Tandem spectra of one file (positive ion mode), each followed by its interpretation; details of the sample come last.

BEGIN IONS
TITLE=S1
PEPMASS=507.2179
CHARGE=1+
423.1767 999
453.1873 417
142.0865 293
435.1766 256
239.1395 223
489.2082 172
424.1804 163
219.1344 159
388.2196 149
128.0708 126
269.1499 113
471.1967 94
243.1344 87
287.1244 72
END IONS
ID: Neutral losses: H2O to 489.2082, 3 H2O to 453.1873. Formula candidates: C21H35N2O12+, score 0.77. The first would be C21H34N2O12 as [M+H]+. If C21H35N2O12+: fragments: 489.2082 C21H33N2O11+, 471.1967 C21H31N2O10+, 453.1873 C21H29N2O9+, 435.1766 C21H27N2O8+, 423.1767 C20H27N2O8+, 287.1244 C12H19N2O6+, 269.1499 C13H21N2O4+, 243.1344 C11H19N2O4+, 239.1395 C12H19N2O3+, 219.1344 C9H19N2O4+, 142.0865 C7H12NO2+, 128.0708 C6H10NO2+. tR 38 s.

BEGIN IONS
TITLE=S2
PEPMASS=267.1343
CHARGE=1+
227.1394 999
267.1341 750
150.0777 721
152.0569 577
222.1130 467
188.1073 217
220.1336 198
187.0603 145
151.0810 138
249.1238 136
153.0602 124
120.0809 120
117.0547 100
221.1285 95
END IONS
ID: Ion formula probably C13H19N2O4+. tR 39 s.
Peak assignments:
117.0547 C5H9O3+ (loss of C8H10N2O)
188.1073 C12H14NO+ (loss of CH5NO3)
221.1285 C12H17N2O2+ (loss of CH2O2)
222.1130 C12H16NO3+ (loss of CH3NO)
249.1238 C13H17N2O3+ (loss of H2O)
267.1341 C13H19N2O4+ (precursor)

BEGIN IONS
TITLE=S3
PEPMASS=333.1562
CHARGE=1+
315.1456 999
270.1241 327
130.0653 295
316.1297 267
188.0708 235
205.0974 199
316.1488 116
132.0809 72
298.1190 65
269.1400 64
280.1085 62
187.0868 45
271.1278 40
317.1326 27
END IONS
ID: [M+H]+ of C16H20N4O4; a weak lead is Glutaminyl-tryptophan, NC(=O)CCC(N)C(=O)NC(Cc1c[nH]c2ccccc12)C(=O)O or something close to it. tR 100 s.
Chance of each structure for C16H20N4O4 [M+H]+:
Glutaminyl-tryptophan, NC(=O)CCC(N)C(=O)NC(Cc1c[nH]c2ccccc12)C(=O)O 0.62
NC(=O)C(N)CCC(=O)NC(Cc1c[nH]c2ccccc12)C(=O)O 0.04
other 0.34
Peak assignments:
130.0653 C9H8N+
132.0809 C9H10N+
187.0868 C11H11N2O+ (loss of C5H10N2O3)
188.0708 C11H10NO2+ (loss of C5H11N3O2)
205.0974 C11H13N2O2+ (loss of C5H8N2O2)
269.1400 C15H17N4O+ (loss of CH2O2 + H2O)
270.1241 C15H16N3O2+ (loss of CH5NO2)
280.1085 C16H14N3O2+ (loss of 2 H2O + NH3)
298.1190 C16H16N3O3+ (loss of H2O + NH3)
315.1456 C16H19N4O3+ (loss of H2O)
316.1297 C16H18N3O4+ (loss of NH3)

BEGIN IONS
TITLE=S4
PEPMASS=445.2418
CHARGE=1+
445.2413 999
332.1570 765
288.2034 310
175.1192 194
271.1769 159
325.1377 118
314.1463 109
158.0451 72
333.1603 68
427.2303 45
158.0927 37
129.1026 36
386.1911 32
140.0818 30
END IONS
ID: Ion formula probably C21H34N4NaO5+. This ion alone may not settle the call. tR 100 s.

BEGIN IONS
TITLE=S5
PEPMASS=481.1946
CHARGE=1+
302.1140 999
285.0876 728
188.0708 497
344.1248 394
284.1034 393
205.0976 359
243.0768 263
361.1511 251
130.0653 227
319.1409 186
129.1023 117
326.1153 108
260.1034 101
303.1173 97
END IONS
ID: Neutral losses: C6H10O5 to 319.1409. Low-mass fragments fit 130.0653 C9H8N+, 129.1023 C6H13N2O+. tR 122 s.

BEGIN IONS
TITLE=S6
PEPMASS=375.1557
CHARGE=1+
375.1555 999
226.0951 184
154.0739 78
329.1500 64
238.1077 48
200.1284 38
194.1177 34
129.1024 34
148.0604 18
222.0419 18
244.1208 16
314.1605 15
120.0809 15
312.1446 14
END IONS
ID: Neutral losses: CH2O2 to 329.1500. Low-mass fragments fit 129.1024 C6H13N2O+. tR 131 s.

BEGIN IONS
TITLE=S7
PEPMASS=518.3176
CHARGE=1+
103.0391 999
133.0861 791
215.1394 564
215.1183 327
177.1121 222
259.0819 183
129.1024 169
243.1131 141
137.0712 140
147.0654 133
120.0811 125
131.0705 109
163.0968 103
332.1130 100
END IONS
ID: Likely formula C22H44O12 ([M+NH4]+, ion C22H48NO12+). A better scan would help confirm this. tR 159 s.
Chance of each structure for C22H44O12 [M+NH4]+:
CCOC(=O)COCCOCCOCCOCCOCCOCCOCCOCCOCCO (in silico) 0.11
other 0.89
Peak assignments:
103.0391 C4H7O3+
131.0705 C6H11O3+
133.0861 C6H13O3+
147.0654 C6H11O4+
163.0968 C7H15O4+
177.1121 C8H17O4+
259.0819 C11H15O7+

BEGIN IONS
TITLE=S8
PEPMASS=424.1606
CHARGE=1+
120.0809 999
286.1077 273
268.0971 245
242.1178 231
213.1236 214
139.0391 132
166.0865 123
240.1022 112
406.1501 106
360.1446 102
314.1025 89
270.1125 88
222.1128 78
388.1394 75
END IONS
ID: Likely formula C20H25NO9 ([M+H]+, ion C20H26NO9+). tR 176 s.
Peak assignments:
139.0391 C7H7O3+
166.0865 C9H12NO2+
222.1128 C12H16NO3+
240.1022 C15H14NO2+ (loss of C5H12O7)
242.1178 C15H16NO2+ (loss of C5H10O7)
270.1125 C16H16NO3+ (loss of C4H10O6)
286.1077 C16H16NO4+ (loss of C4H10O5)
314.1025 C17H16NO5+ (loss of C3H10O4)
360.1446 C19H22NO6+ (loss of CH2O2 + H2O)
388.1394 C20H22NO7+ (loss of 2 H2O)
406.1501 C20H24NO8+ (loss of H2O)

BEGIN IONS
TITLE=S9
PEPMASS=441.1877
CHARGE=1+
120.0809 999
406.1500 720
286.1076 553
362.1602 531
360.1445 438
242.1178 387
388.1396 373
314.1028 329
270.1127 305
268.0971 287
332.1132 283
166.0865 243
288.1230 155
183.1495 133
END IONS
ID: Ion formula probably C20H29N2O9+. tR 183 s.
Peak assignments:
166.0865 C9H12NO2+
183.1495 C10H19N2O+
242.1178 C15H16NO2+ (loss of C5H13NO7)
288.1230 C16H18NO4+ (loss of C4H11NO5)
314.1028 C17H16NO5+ (loss of C3H13NO4)
332.1132 C17H18NO6+ (loss of C3H11NO3)
360.1445 C19H22NO6+ (loss of CH7NO3)
362.1602 C19H24NO6+ (loss of CH5NO3)
388.1396 C20H22NO7+ (loss of 2 H2O + NH3)
406.1500 C20H24NO8+ (loss of H2O + NH3)

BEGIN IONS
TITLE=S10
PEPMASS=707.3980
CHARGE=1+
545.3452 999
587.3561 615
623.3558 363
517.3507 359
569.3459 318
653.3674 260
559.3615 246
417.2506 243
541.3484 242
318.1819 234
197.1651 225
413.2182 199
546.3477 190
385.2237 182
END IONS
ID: Likely formula C34H54N6O10 ([M+H]+, ion C34H55N6O10+). tR 227 s.
Peak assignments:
197.1651 C11H21N2O+
318.1819 C17H24N3O3+
417.2506 C22H33N4O4+
545.3452 C28H45N6O5+ (loss of C6H10O5)
653.3674 C34H49N6O7+ (loss of 3 H2O)

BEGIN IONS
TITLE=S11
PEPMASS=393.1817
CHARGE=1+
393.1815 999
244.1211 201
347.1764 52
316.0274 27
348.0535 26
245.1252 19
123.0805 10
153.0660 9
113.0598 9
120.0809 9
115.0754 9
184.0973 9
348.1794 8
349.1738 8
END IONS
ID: Ion formula probably C23H25N2O4+. tR 237 s.
Peak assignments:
113.0598 C6H9O2+
115.0754 C6H11O2+
123.0805 C8H11O+
153.0660 C7H9N2O2+
184.0973 C9H14NO3+
244.1211 C14H16N2O2+•
347.1764 C22H23N2O2+ (loss of CH2O2)
393.1815 C23H25N2O4+ (precursor)

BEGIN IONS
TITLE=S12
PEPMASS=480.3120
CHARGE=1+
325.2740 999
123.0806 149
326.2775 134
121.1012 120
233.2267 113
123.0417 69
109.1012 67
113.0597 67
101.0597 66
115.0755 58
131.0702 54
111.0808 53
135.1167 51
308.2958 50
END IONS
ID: Low-mass fragments fit 135.1167 C10H15+, 131.0702 C6H11O3+, 123.0806 C8H11O+, 121.1012 C9H13+, 115.0755 C6H11O2+, 113.0597 C6H9O2+, 111.0808 C7H11O+, 109.1012 C8H13+, 101.0597 C5H9O2+. Formula candidates: C30H42NO4+, score 0.36. tR 437 s.

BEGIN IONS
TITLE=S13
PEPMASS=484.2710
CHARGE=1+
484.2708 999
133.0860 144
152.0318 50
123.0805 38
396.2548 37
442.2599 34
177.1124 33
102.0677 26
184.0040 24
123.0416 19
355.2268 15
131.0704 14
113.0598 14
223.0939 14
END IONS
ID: Neutral losses: C2H2O to 442.2599. Low-mass fragments fit 133.0860 C6H13O3+, 131.0704 C6H11O3+, 123.0805 C8H11O+, 113.0598 C6H9O2+. tR 470 s.

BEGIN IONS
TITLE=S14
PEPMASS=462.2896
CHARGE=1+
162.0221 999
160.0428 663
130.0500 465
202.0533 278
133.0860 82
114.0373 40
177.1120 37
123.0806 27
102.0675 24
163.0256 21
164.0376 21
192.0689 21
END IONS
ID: Low-mass fragments fit 133.0860 C6H13O3+, 130.0500 C5H8NO3+. Formula candidates: C23H44NO6S+, score 0.36. tR 471 s.

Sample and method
Organism or sample type: Variovorax sp. OV700
Mass spectrometer: Q Exactive
This injection: medium: R2A; method: C18 reverse phase, positive mode, Q Exactive; material: culture supernatant; extract: methanol-water (1:1); strain: Variovorax sp. OV700
Title: Populus trees 153 microbial isolates
